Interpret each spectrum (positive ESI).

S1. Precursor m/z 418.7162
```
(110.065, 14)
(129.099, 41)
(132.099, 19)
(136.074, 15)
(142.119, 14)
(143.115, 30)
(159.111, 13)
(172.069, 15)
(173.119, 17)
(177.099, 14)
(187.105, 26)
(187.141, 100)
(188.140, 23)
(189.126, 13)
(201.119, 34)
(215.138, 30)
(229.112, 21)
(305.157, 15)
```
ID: No annotation. Eluted at 3.1 min.

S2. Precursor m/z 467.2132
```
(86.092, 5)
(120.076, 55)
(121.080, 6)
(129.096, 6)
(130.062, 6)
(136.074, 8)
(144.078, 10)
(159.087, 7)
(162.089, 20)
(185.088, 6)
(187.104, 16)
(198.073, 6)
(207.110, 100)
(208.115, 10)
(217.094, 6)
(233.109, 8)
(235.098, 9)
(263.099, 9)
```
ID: Tentative composition C21H31N4O8+. Confidence 0.58. Eluted at 3.3 min.
Annotated peaks: 120.076 C3H10N3O2+; 159.087 C5H11N4O2+; 235.098 C14H11N4+; 263.099 C8H15N4O6+

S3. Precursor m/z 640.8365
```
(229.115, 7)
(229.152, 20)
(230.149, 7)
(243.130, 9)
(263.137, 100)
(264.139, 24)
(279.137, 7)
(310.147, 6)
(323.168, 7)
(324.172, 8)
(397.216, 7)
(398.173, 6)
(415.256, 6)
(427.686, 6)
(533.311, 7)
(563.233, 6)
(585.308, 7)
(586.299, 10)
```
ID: No confident match or formula. Eluted at 4.0 min.

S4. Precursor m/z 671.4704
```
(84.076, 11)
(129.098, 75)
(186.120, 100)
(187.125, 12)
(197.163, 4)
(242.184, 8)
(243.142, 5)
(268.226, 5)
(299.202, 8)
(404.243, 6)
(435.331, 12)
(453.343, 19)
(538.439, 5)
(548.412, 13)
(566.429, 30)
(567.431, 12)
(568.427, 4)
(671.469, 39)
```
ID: Likely formula C33H62N6O8 ([M+H]+, ion C33H63N6O8+). Eluted at 5.9 min.

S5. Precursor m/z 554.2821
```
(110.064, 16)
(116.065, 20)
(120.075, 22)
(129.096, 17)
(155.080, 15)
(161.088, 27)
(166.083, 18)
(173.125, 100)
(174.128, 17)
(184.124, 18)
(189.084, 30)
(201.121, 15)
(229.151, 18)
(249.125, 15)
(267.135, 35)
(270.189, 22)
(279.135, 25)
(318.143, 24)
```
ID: Tentative composition C25H40N5O9+. A better scan would help confirm this. Eluted at 3.4 min.

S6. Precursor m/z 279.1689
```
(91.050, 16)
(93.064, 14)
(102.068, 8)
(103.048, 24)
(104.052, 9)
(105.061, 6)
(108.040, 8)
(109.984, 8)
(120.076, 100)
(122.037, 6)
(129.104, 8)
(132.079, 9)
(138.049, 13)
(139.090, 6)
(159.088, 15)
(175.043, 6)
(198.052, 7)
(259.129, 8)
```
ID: Composition C15H23N2O3+; not identified further. A better scan would help confirm this. Some main peaks are unassigned, so the spectrum may be mixed. Eluted at 3.1 min.

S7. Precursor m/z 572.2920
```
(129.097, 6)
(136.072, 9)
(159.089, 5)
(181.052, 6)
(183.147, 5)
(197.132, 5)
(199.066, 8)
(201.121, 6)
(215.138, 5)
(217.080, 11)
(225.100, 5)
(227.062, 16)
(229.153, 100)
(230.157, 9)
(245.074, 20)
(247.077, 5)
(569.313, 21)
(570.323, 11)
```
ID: Likely formula C25H41N5O10 ([M+H]+, ion C25H42N5O10+). A better scan would help confirm this. Confidence 0.85. Eluted at 3.2 min.
Annotated peaks: 136.072 C3H10N3O3+; 197.132 C15H17+; 215.138 C10H19N2O3+; 217.080 C6H11N5O4+•; 227.062 C4H11N4O7+

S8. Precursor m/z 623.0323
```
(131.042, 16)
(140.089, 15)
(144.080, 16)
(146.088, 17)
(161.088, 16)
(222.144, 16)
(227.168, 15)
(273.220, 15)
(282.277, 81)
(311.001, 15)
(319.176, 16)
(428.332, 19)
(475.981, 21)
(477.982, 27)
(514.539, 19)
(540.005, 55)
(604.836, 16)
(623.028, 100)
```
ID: Fragments with one fitting formula: 144.080 C10H10N+. Eluted at 5.8 min.

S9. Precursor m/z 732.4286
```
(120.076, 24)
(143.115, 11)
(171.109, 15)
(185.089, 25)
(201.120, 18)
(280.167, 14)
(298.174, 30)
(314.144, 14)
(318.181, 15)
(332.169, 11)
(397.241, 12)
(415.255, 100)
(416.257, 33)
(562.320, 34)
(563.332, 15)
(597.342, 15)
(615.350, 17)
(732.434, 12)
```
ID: Likely formula C36H57N7O9 ([M+H]+, ion C36H58N7O9+). Confidence 0.88. Eluted at 4.1 min.
Annotated peaks: 120.076 C3H10N3O2+; 298.174 C14H24N3O4+; 318.181 C17H24N3O3+; 332.169 C15H26NO7+; 563.332 C30H47N2O8+ (loss of C6H11N5O); 732.434 precursor

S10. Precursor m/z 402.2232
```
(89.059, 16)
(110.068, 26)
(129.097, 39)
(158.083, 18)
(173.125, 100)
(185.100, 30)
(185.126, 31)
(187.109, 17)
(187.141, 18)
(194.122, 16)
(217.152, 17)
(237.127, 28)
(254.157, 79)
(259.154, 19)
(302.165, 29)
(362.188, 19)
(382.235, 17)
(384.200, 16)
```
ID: Tentative composition C18H32N3O7+. A better scan would help confirm this. Some main peaks are unassigned, so the spectrum may be mixed. Eluted at 3.4 min.

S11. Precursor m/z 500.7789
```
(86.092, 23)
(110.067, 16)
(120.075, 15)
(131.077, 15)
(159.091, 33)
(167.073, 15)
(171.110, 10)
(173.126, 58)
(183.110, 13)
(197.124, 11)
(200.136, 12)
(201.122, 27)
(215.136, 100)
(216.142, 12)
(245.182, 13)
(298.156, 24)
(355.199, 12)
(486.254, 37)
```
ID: Fragments with one fitting formula: 159.091 C10H11N2+. Eluted at 3.4 min.

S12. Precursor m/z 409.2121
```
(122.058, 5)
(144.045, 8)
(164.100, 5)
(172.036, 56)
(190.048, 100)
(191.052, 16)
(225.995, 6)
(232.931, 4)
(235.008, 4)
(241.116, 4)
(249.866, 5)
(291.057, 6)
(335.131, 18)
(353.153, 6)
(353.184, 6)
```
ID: Tentative composition C24H29N2O4+. A better scan would help confirm this. Some main peaks are unassigned, so the spectrum may be mixed. Eluted at 5.5 min.

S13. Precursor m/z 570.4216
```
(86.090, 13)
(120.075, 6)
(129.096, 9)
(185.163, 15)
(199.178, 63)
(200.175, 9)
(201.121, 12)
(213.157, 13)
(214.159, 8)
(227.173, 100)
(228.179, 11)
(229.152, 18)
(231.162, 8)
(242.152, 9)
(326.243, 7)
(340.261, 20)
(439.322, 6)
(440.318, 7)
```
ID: Likely formula C29H55N5O6 ([M+H]+, ion C29H56N5O6+). Confidence 0.72. Eluted at 4.4 min.
Annotated peaks: 120.075 C3H10N3O2+; 200.175 C10H22N3O+; 214.159 C15H20N+; 326.243 C17H32N3O3+

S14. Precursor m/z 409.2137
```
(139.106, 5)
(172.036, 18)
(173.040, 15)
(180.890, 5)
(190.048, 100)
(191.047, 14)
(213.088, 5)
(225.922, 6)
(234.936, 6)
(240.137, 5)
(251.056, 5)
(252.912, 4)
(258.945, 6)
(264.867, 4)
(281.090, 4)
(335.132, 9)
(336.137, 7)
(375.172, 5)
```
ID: Tentative composition C24H29N2O4+. A better scan would help confirm this. Eluted at 5.5 min.

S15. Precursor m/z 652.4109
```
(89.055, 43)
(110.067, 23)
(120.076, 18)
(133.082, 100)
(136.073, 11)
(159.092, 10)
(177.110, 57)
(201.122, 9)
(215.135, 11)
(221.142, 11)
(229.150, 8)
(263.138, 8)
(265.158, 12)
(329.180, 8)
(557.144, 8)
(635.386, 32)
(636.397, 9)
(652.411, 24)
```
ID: Composition C28H62NO15+; not identified further. A better scan would help confirm this. Some main peaks are unassigned, so the spectrum may be mixed. Eluted at 3.5 min.

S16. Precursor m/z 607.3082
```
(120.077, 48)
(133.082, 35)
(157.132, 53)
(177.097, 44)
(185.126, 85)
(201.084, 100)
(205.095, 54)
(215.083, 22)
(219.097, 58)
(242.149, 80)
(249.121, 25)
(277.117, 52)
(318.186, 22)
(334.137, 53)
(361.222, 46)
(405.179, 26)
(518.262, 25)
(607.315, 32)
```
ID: Likely formula C28H42N6O9 ([M+H]+, ion C28H43N6O9+). Confidence 0.75. Eluted at 3.5 min.
Annotated peaks: 120.077 C3H10N3O2+; 177.097 C5H13N4O3+; 242.149 C11H20N3O3+; 277.117 C14H17N2O4+; 318.186 C22H24NO+
Candidates for C28H42N6O9 [M+H]+, with the chance of each: CC(C)CC(NC(=O)C(C)N)C(=O)NCC(=O)NC(Cc1ccccc1)C(=O)NC(CCC(=O)O)C(=O)NC(C)C(=O)O (in silico), p=11%; none of these, p=89%

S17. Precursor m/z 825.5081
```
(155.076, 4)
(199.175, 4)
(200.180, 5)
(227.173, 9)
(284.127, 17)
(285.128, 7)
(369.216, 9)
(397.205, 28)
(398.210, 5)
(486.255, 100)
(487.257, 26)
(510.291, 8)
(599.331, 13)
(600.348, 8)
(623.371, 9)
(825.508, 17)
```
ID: Tentative composition C39H69N8O11+. Confidence 0.76. Eluted at 4.1 min.
Annotated peaks: 284.127 C17H18NO3+; 369.216 C22H29N2O3+; 486.255 C21H36N5O8+; 599.331 C22H47N8O11+; 600.348 C29H50N3O10+; 623.371 C25H51N8O10+; 825.508 precursor

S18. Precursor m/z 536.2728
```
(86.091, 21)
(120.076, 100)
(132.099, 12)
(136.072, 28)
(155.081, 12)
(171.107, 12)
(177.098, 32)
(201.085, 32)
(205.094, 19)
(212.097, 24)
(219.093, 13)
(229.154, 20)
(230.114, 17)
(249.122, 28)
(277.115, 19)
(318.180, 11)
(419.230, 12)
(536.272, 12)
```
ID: Tentative composition C25H38N5O8+. A better scan would help confirm this. Confidence 0.60. Eluted at 3.5 min.
Annotated peaks: 120.076 C3H10N3O2+; 136.072 C3H10N3O3+; 155.081 C7H11N2O2+; 177.098 C5H13N4O3+; 201.085 C6H11N5O3+•; 229.154 C11H21N2O3+; 249.122 C13H17N2O3+; 318.180 C17H24N3O3+; 536.272 precursor

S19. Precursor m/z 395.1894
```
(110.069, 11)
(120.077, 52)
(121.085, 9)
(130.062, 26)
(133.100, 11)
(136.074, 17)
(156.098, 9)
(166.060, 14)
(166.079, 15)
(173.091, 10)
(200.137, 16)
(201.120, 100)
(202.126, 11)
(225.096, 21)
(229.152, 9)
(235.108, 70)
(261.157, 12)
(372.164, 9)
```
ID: Fragments with one fitting formula: 173.091 C7H13N2O3+, 133.100 C10H13+, 121.085 C5H13O3+. Eluted at 3.5 min.

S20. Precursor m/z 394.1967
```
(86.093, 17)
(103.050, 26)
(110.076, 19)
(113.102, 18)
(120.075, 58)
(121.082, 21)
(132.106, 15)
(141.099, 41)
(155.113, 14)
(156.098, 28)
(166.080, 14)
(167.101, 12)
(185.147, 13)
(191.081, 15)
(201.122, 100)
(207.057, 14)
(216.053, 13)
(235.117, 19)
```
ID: Likely formula C19H27N3O6 ([M+H]+, ion C19H28N3O6+). Some main peaks are unassigned, so the spectrum may be mixed. Eluted at 3.6 min.

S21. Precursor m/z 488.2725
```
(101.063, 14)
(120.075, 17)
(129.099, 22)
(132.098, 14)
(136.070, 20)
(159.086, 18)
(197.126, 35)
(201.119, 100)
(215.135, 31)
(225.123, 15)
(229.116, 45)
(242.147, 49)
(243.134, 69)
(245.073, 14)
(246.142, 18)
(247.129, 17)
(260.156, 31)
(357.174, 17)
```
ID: Tentative composition C21H38N5O8+. A better scan would help confirm this. Eluted at 3.4 min.

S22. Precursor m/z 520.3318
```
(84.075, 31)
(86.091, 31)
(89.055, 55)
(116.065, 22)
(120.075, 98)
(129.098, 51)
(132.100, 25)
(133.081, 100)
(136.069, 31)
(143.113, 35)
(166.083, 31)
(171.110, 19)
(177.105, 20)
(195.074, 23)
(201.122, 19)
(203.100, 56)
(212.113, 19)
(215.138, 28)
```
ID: Composition C22H50NO12+; not identified further. A better scan would help confirm this. Some main peaks are unassigned, so the spectrum may be mixed. Eluted at 3.2 min.

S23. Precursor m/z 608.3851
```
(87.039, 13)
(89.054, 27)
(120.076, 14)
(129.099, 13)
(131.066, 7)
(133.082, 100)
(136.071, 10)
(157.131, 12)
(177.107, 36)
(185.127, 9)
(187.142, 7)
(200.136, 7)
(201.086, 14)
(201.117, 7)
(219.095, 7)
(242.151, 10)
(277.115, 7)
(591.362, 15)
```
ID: Tentative composition C26H58NO14+. A better scan would help confirm this. Some main peaks are unassigned, so the spectrum may be mixed. Eluted at 3.4 min.

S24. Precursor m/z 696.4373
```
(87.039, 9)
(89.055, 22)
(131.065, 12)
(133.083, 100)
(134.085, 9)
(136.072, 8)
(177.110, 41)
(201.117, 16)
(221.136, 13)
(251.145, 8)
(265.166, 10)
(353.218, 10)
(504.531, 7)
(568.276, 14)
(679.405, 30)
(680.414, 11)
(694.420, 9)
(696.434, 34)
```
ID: Tentative composition C30H66NO16+. A better scan would help confirm this. Some main peaks are unassigned, so the spectrum may be mixed. Eluted at 3.6 min.

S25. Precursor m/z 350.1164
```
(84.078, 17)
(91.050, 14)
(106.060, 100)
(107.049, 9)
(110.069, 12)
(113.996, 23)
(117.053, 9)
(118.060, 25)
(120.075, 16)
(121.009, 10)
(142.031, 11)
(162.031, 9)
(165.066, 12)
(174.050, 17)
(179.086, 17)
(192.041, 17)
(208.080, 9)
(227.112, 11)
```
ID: Tentatively Ampicillin, CC1(C)SC2C(NC(=O)C(N)c3ccccc3)C(=O)N2C1C(=O)O or a related isomer (C16H19N3O4S, [M+H]+). Confidence 0.58. Eluted at 2.9 min.
Annotated peaks: 91.050 C2H7N2O2+; 107.049 C7H7O+; 142.031 C6H8NOS+; 165.066 C8H9N2O2+ (loss of C8H11NO2S); 174.050 C5H8N3O4+ (loss of C11H12S); 179.086 C14H11+ (loss of C2H9N3O4S); 192.041 C10H8O4+•
Candidates for C16H19N3O4S [M+H]+, with the chance of each: Ampicillin, CC1(C)SC2C(NC(=O)C(N)c3ccccc3)C(=O)N2C1C(=O)O, p=58%; none of these, p=42%

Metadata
Organism or sample type: Homo sapiens
Acquired on: maXis
Material: sputum
Extract: ethyl acetate and methanol
Method: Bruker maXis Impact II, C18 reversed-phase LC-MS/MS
Clinical group: cystic fibrosis
Dataset: Longitudinal CF Sputum Samples
